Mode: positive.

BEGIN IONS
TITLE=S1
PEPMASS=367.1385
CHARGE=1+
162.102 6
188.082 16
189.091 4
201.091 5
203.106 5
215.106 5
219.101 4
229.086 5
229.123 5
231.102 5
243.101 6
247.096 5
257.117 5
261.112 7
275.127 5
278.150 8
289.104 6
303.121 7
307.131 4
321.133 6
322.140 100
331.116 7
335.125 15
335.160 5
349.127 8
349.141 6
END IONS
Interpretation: Tentative composition C19H19N4O4+. Possibly formed in the source. RT 3.5 min.

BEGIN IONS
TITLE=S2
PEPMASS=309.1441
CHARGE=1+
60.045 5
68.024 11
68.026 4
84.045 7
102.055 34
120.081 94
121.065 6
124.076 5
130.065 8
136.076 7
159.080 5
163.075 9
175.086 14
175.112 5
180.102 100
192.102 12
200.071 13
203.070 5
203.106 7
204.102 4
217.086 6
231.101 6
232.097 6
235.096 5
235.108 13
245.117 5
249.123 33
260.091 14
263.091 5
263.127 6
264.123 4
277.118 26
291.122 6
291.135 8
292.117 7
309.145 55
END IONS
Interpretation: Tentatively COC(=O)CC(N)C(=O)NC(Cc1ccccc1)C(=O)OC or a related isomer (C15H20N2O5, [M+H]+). Likely class: Carboxylic acids and derivatives. (p = 0.52). RT 3.6 min.
Chance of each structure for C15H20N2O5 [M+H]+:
COC(=O)CC(N)C(=O)NC(Cc1ccccc1)C(=O)OC: 0.30
not listed: 0.70
Peak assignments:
60.045 C2H6NO+
84.045 C4H6NO+
102.055 C4H8NO2+
120.081 C8H10N+
121.065 C8H9O+
124.076 C7H10NO+
130.065 C9H8N+
136.076 C8H10NO+
159.080 C11H11O+
163.075 C10H11O2+
175.086 C10H11N2O+
175.112 C12H15O+
180.102 C10H14NO2+
192.102 C11H14NO2+
200.071 C12H10NO2+
203.070 C12H11O3+
203.106 C13H15O2+
204.102 C12H14NO2+
217.086 C13H13O3+
231.101 C14H15O3+
232.097 C13H14NO3+
235.096 C13H15O4+
235.108 C12H15N2O3+
249.123 C13H17N2O3+
260.091 C14H14NO4+
263.091 C14H15O5+
264.123 C14H18NO4+
277.118 C14H17N2O4+
291.135 C15H19N2O4+
309.145 C15H21N2O5+ precursor

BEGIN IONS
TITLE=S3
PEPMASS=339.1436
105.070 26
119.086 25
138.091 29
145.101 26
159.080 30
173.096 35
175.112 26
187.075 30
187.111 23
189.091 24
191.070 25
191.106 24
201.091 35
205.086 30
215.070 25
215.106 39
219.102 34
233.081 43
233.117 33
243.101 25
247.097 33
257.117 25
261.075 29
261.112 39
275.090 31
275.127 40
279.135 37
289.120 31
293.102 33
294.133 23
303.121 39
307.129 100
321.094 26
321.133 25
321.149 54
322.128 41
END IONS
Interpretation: Tentative composition C17H23O7+. (p = 0.83). RT 3.6 min.
Chance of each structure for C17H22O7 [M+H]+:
CC(=O)OC1C(C)C2C=CC(=O)C2(C)CC2C1OC(=O)C2(O)CO: 0.06
CC(=O)OC1(C)CCC2(O)C(OC(=O)C2(C)O)C2=C(C)C(=O)CC21: 0.06
not listed: 0.88
Peak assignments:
105.070 C8H9+
119.086 C9H11+
145.101 C11H13+
159.080 C11H11O+
173.096 C12H13O+
175.112 C12H15O+
187.075 C12H11O2+
187.111 C13H15O+
189.091 C12H13O2+
191.070 C11H11O3+
191.106 C12H15O2+
201.091 C13H13O2+
205.086 C12H13O3+
215.106 C14H15O2+
219.102 C13H15O3+
233.081 C13H13O4+
233.117 C14H17O3+
243.101 C15H15O3+
247.097 C14H15O4+
257.117 C16H17O3+
261.112 C15H17O4+
293.102 C15H17O6+

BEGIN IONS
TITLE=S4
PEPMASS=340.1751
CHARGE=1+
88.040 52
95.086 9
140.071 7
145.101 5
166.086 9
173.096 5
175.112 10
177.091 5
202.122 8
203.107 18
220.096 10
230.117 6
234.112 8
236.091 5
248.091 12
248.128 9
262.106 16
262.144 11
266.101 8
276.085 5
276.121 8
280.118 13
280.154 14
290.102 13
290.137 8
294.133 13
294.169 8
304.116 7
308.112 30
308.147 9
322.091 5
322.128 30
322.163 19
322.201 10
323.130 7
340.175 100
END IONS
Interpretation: The ion is C17H26NO6+. This scan alone may not settle the call. RT 3.6 min.

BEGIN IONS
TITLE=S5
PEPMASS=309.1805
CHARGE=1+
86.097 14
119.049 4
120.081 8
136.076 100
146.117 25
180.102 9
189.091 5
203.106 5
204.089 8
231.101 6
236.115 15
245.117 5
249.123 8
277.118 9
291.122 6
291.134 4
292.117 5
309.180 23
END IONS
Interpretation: Tentative composition C16H25N2O4+. This ion alone may not settle the call. (p = 0.86). RT 3.6 min.
Peak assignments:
86.097 C5H12N+
119.049 C8H7O+
120.081 C8H10N+
136.076 C8H10NO+
146.117 C7H16NO2+
180.102 C10H14NO2+
189.091 C12H13O2+
203.106 C13H15O2+
231.101 C14H15O3+
236.115 C12H16N2O3+•
245.117 C15H17O3+
249.123 C13H17N2O3+
309.180 C16H25N2O4+ precursor

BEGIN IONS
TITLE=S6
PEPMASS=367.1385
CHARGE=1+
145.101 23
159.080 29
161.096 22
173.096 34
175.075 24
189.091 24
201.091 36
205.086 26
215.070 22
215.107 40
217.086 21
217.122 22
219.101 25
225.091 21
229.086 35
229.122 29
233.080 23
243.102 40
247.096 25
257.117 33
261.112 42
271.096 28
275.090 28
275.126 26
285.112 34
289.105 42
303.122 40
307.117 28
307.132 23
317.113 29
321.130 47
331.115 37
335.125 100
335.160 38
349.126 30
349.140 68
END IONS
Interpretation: Ion C18H23O8+, likely [M+H]+ of C18H22O8; structure open. (p = 0.89). RT 3.6 min.
Peak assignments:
145.101 C11H13+
159.080 C11H11O+
161.096 C11H13O+
173.096 C12H13O+
175.075 C11H11O2+
189.091 C12H13O2+
201.091 C13H13O2+
205.086 C12H13O3+
215.070 C13H11O3+
215.107 C14H15O2+
217.086 C13H13O3+
217.122 C14H17O2+
219.101 C13H15O3+
225.091 C15H13O2+
229.086 C14H13O3+
229.122 C15H17O2+
233.080 C13H13O4+
243.102 C15H15O3+
247.096 C14H15O4+
257.117 C16H17O3+
261.112 C15H17O4+

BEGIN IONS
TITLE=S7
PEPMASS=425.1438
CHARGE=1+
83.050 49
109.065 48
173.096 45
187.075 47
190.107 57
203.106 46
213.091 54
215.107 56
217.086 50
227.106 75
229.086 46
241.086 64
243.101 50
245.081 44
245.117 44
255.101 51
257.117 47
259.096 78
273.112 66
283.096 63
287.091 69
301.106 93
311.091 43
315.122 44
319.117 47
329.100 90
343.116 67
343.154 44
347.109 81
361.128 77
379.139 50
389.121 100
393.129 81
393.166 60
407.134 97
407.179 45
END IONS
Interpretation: Ion C20H25O10+, likely [M+H]+ of C20H24O10; structure open. (p = 0.91). RT 3.6 min.
Peak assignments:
83.050 C5H7O+
109.065 C7H9O+
173.096 C12H13O+
187.075 C12H11O2+
203.106 C13H15O2+
213.091 C14H13O2+
215.107 C14H15O2+
217.086 C13H13O3+
227.106 C15H15O2+
229.086 C14H13O3+
241.086 C15H13O3+
243.101 C15H15O3+
245.081 C14H13O4+
245.117 C15H17O3+
255.101 C16H15O3+
257.117 C16H17O3+
259.096 C15H15O4+
361.128 C19H21O7+
379.139 C19H23O8+
407.134 C20H23O9+

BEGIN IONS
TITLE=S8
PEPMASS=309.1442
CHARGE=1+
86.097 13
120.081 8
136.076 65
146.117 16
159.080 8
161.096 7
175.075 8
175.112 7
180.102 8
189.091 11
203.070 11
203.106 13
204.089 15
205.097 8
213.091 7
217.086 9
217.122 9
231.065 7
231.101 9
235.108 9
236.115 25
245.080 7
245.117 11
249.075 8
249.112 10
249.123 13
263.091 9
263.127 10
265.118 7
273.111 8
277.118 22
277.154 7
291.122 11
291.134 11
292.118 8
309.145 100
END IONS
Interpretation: Ion C15H21N2O5+, likely [M+H]+ of C15H20N2O5; structure open. (p = 0.82). RT 3.7 min.
Peak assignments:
86.097 C5H12N+
120.081 C8H10N+
136.076 C8H10NO+
146.117 C7H16NO2+
159.080 C11H11O+
161.096 C11H13O+
175.075 C11H11O2+
175.112 C12H15O+
180.102 C10H14NO2+
189.091 C12H13O2+
203.070 C12H11O3+
203.106 C13H15O2+
204.089 C11H12N2O2+•
205.097 C11H13N2O2+
213.091 C14H13O2+
217.086 C13H13O3+
217.122 C14H17O2+
231.065 C13H11O4+
231.101 C14H15O3+
235.108 C12H15N2O3+
236.115 C12H16N2O3+•
245.080 C14H13O4+
249.075 C13H13O5+
249.123 C13H17N2O3+
263.091 C14H15O5+
265.118 C13H17N2O4+
277.118 C14H17N2O4+
291.134 C15H19N2O4+
309.145 C15H21N2O5+ precursor

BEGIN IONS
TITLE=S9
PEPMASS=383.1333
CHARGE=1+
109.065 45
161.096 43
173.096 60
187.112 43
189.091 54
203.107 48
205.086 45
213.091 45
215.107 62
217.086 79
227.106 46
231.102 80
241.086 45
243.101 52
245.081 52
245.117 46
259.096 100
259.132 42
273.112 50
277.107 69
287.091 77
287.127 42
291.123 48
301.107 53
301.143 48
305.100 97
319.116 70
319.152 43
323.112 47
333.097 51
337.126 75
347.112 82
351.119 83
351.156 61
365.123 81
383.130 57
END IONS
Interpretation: Ion C18H23O9+, likely [M+H]+ of C18H22O9; structure open. (p = 0.87). RT 3.7 min.
Peak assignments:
109.065 C7H9O+
161.096 C11H13O+
173.096 C12H13O+
187.112 C13H15O+
189.091 C12H13O2+
203.107 C13H15O2+
205.086 C12H13O3+
213.091 C14H13O2+
215.107 C14H15O2+
217.086 C13H13O3+
227.106 C15H15O2+
231.102 C14H15O3+
241.086 C15H13O3+
243.101 C15H15O3+
245.081 C14H13O4+
245.117 C15H17O3+
259.096 C15H15O4+
287.091 C16H15O5+
291.123 C16H19O5+
301.107 C17H17O5+
333.097 C17H17O7+
365.123 C18H21O8+

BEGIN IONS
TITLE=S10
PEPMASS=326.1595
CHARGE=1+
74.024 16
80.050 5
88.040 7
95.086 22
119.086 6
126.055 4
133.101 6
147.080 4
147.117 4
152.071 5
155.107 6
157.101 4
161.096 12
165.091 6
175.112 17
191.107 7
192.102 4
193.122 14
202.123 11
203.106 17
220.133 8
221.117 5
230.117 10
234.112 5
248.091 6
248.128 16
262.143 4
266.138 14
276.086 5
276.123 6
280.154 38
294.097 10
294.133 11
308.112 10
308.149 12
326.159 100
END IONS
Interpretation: Ion C16H24NO6+, likely [M+H]+ of C16H23NO6; structure open. (p = 0.86). RT 3.7 min.
Peak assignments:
74.024 C2H4NO2+
80.050 C5H6N+
88.040 C3H6NO2+
95.086 C7H11+
119.086 C9H11+
126.055 C6H8NO2+
133.101 C10H13+
147.080 C10H11O+
147.117 C11H15+
152.071 C8H10NO2+
155.107 C9H15O2+
157.101 C12H13+
161.096 C11H13O+
165.091 C10H13O2+
175.112 C12H15O+
191.107 C12H15O2+
192.102 C11H14NO2+
193.122 C12H17O2+
202.123 C13H16NO+
203.106 C13H15O2+
220.133 C13H18NO2+
230.117 C14H16NO2+
234.112 C13H16NO3+
248.128 C14H18NO3+
266.138 C14H20NO4+
276.123 C15H18NO4+
280.154 C15H22NO4+
326.159 C16H24NO6+ precursor

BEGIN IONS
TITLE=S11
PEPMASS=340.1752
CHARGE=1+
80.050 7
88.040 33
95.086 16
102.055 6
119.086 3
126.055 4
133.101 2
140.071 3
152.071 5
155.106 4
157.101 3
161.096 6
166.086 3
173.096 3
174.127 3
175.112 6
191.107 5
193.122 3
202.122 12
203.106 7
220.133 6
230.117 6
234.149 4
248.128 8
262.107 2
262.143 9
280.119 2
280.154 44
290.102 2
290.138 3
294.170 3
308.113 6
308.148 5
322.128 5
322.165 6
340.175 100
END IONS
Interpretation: Ion C17H26NO6+, likely [M+H]+ of C17H25NO6; structure open. Likely class: Carboxylic acids and derivatives. (p = 0.77). RT 3.7 min.
Peak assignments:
80.050 C5H6N+
88.040 C3H6NO2+
95.086 C7H11+
102.055 C4H8NO2+
119.086 C9H11+
126.055 C6H8NO2+
133.101 C10H13+
140.071 C7H10NO2+
152.071 C8H10NO2+
155.106 C9H15O2+
157.101 C12H13+
161.096 C11H13O+
166.086 C9H12NO2+
173.096 C12H13O+
174.127 C12H16N+
175.112 C12H15O+
191.107 C12H15O2+
193.122 C12H17O2+
202.122 C13H16NO+
203.106 C13H15O2+
220.133 C13H18NO2+
230.117 C14H16NO2+
234.149 C14H20NO2+
248.128 C14H18NO3+
262.143 C15H20NO3+
280.119 C14H18NO5+
280.154 C15H22NO4+
294.170 C16H24NO4+
340.175 C17H26NO6+ precursor

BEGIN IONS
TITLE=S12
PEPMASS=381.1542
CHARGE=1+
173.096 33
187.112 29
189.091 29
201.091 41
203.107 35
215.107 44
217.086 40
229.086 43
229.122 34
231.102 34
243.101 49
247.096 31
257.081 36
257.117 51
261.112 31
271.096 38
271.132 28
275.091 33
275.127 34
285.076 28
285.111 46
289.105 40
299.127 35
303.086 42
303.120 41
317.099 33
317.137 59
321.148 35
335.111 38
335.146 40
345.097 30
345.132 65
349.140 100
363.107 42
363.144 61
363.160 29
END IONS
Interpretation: The ion is C19H25O8+. This scan alone may not settle the call. RT 3.7 min.

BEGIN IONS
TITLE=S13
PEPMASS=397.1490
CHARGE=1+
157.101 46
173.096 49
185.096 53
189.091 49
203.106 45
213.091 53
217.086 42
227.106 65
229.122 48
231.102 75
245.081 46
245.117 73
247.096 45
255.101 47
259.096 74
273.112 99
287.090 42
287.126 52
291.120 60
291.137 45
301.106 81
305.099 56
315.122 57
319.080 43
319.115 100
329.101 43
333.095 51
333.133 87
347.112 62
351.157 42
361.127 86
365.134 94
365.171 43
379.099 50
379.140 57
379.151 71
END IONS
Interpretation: Ion C19H25O9+, likely [M+H]+ of C19H24O9; structure open. RT 3.8 min.

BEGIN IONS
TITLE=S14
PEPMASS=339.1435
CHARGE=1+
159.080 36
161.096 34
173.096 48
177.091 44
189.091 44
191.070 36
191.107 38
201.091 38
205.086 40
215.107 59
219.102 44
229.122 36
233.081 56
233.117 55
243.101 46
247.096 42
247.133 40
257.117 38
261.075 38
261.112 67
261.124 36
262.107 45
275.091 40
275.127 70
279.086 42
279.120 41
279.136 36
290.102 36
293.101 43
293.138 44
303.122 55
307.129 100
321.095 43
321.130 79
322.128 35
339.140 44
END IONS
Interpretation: Ion C17H23O7+, likely [M+H]+ of C17H22O7; structure open. (p = 0.96). RT 3.8 min.
Peak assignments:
159.080 C11H11O+
161.096 C11H13O+
173.096 C12H13O+
177.091 C11H13O2+
189.091 C12H13O2+
191.070 C11H11O3+
191.107 C12H15O2+
201.091 C13H13O2+
205.086 C12H13O3+
215.107 C14H15O2+
219.102 C13H15O3+
229.122 C15H17O2+
233.081 C13H13O4+
233.117 C14H17O3+
243.101 C15H15O3+
247.096 C14H15O4+
247.133 C15H19O3+
257.117 C16H17O3+
261.112 C15H17O4+
275.127 C16H19O4+

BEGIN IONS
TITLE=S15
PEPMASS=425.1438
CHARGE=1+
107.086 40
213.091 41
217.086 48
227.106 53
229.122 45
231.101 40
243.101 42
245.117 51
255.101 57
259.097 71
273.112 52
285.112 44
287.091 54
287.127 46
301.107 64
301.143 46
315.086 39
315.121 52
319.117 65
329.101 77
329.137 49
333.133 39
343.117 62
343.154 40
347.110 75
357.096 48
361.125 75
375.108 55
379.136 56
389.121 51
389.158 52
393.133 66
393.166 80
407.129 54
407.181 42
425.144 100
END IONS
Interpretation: Ion C20H25O10+, likely [M+H]+ of C20H24O10; structure open. RT 3.9 min.

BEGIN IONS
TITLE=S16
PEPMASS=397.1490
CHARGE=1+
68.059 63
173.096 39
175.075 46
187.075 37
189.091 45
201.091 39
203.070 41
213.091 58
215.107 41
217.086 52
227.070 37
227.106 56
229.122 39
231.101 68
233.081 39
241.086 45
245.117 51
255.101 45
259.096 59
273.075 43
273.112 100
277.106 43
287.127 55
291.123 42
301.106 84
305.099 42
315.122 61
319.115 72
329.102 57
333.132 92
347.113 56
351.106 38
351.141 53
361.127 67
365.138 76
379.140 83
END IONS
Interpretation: Ion C19H25O9+, likely [M+H]+ of C19H24O9; structure open. RT 4.0 min.

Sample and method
Source given for the study: environmental samples
Preparation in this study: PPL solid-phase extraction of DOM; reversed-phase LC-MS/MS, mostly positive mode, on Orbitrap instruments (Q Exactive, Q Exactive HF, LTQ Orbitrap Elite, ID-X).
Material: algae extract 15% in marine DOM
Extract: PPL solid-phase extraction
Method: laboratory 9
Dataset: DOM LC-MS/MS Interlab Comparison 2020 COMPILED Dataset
